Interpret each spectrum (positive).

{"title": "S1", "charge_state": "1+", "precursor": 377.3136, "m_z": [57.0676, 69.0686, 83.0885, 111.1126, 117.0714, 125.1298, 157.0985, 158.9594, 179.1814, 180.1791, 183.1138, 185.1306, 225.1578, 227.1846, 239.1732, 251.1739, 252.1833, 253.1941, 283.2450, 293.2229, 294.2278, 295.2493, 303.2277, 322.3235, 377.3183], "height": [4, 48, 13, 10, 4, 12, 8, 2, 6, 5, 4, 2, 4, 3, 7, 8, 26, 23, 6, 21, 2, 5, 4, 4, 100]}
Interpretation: Fragments with one fitting formula: 69.0686 C5H9+. Formula candidates: C23H41N2O2+ (46% of fragment height). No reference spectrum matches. Eluted at 3.5 min.

{"title": "S2", "charge_state": "1+", "precursor": 553.3818, "m_z": [61.0456, 73.0310, 81.0696, 83.0853, 85.1038, 87.0421, 87.0768, 88.0768, 89.0595, 90.9765, 95.0837, 96.0871, 104.0726, 175.1455, 184.2032, 197.0754, 213.2377, 255.2291, 257.2723, 269.2437, 269.3062, 274.2736, 283.2563, 284.2568, 284.2916, 288.2306, 297.2795, 309.2740, 310.2840, 312.3073, 313.1845, 314.1825, 315.2810, 348.1831, 536.5106, 537.2289], "height": [12, 13, 10, 41, 8, 100, 11, 39, 20, 22, 27, 38, 20, 23, 18, 11, 7, 7, 25, 12, 38, 51, 28, 8, 89, 27, 12, 10, 7, 11, 33, 30, 20, 26, 18, 9], "annotation": ["", "", "C6H9+", "C6H11+", "", "", "", "C4H10NO+", "", "", "C7H11+", "", "", "", "", "C5H13N2O6+", "", "C16H31O2+", "", "", "", "C16H36NO2+", "", "", "C18H38NO+", "C19H30NO+", "C19H37O2+", "", "", "", "", "", "C21H35N2+", "", "", ""]}
Interpretation: Best ion formula, uncertain: C30H53N2O7+. Estimated probability 0.53. Eluted at 3.5 min.

{"title": "S3", "charge_state": "1+", "precursor": 512.4961, "m_z": [70.0670, 256.2635, 274.2717, 283.2672, 311.2962, 377.3248, 378.3149, 391.2296, 434.4113, 510.5310, 512.5020], "height": [2, 12, 1, 5, 1, 1, 1, 1, 2, 1, 100], "annotation": ["", "C16H34NO+", "C16H36NO2+", "", "C20H39O2+", "", "", "", "", "", "precursor"]}
Interpretation: Best ion formula, uncertain: C32H66NO3+. A better scan would help confirm this. Estimated probability 0.69. Eluted at 3.5 min.

{"title": "S4", "charge_state": "1+", "precursor": 512.4961, "m_z": [55.0526, 57.0693, 69.0728, 70.0647, 71.0877, 73.0282, 83.0850, 85.1057, 88.0751, 89.0792, 95.0839, 102.0918, 109.0973, 121.0988, 140.9998, 228.2292, 255.2330, 256.2626, 257.2656, 274.2730, 283.2624, 284.2668, 311.2908], "height": [6, 21, 5, 16, 7, 5, 5, 6, 39, 5, 6, 28, 4, 4, 5, 9, 8, 73, 27, 13, 100, 15, 15], "annotation": ["C4H7+", "C4H9+", "", "C4H8N+", "", "C3H5O2+", "C6H11+", "", "C4H10NO+", "", "C7H11+", "C5H12NO+", "", "", "", "C14H30NO+", "C16H31O2+", "C16H34NO+", "", "C16H36NO2+", "C18H35O2+", "", "C20H39O2+"]}
Interpretation: Best ion formula, uncertain: C32H66NO3+. A better scan would help confirm this. Estimated probability 0.53. Eluted at 3.5 min.

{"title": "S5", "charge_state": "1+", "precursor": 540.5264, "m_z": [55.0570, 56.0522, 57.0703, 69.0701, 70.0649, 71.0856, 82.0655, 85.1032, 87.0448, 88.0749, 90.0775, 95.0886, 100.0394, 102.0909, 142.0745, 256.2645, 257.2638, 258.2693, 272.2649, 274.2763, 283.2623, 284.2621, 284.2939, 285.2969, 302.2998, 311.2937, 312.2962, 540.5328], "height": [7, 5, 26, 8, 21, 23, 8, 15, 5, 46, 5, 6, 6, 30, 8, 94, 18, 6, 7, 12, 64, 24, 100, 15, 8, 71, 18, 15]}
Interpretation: Fragments with one fitting formula: 100.0394 C4H6NO2+, 88.0749 C4H10NO+, 87.0448 C4H7O2+, 82.0655 C5H8N+, 71.0856 C5H11+, 70.0649 C4H8N+, 69.0701 C5H9+, 57.0703 C4H9+. No formula scored well. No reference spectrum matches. Eluted at 3.5 min.

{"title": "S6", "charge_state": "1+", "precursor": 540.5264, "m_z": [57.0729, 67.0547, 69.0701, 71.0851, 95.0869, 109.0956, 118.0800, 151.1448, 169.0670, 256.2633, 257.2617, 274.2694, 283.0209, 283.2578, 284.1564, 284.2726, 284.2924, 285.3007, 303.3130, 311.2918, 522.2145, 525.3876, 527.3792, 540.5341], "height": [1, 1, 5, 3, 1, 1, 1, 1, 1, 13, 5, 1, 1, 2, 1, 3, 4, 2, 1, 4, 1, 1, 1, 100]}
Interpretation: Fragments with one fitting formula: 71.0851 C5H11+, 69.0701 C5H9+, 67.0547 C5H7+. No formula scored well. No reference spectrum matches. Eluted at 3.6 min.

{"title": "S7", "charge_state": "1+", "precursor": 512.4961, "m_z": [57.0690, 83.0841, 88.0733, 89.0607, 113.0936, 121.0651, 131.0838, 143.0163, 161.0229, 185.1295, 228.2257, 256.2633, 257.2778, 269.2451, 274.2423, 283.2591, 284.2722, 285.2681, 296.1773, 311.2863, 376.2442, 378.3394, 471.4857, 496.4725, 512.5013], "height": [2, 1, 2, 2, 2, 2, 1, 8, 2, 4, 1, 24, 4, 1, 2, 12, 7, 1, 2, 1, 1, 2, 1, 3, 100], "annotation": ["C4H9+", "C6H11+", "", "", "", "C8H9O+", "C10H11+", "", "", "", "", "C16H34NO+", "", "C17H33O2+", "", "", "", "", "", "", "", "", "", "C31H62NO3+", "precursor"]}
Interpretation: Best ion formula, uncertain: C32H66NO3+. A better scan would help confirm this. Estimated probability 0.74. Eluted at 3.6 min.

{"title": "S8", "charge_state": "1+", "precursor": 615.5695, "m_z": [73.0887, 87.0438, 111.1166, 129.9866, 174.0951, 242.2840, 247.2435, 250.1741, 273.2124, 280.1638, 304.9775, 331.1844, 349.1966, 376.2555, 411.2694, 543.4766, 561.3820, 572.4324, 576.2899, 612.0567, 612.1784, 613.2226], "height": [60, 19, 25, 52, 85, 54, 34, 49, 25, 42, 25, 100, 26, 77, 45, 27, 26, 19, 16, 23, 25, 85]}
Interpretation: Fragments with one fitting formula: 111.1166 C8H15+, 87.0438 C4H7O2+. No formula scored well. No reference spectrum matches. Eluted at 3.6 min.

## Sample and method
Organism: Antarctic bacteria
Mass spectrometer: Agilent QTOF
Data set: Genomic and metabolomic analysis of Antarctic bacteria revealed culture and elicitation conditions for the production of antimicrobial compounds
Tags: Metabolome, Antarctic, Bacteria
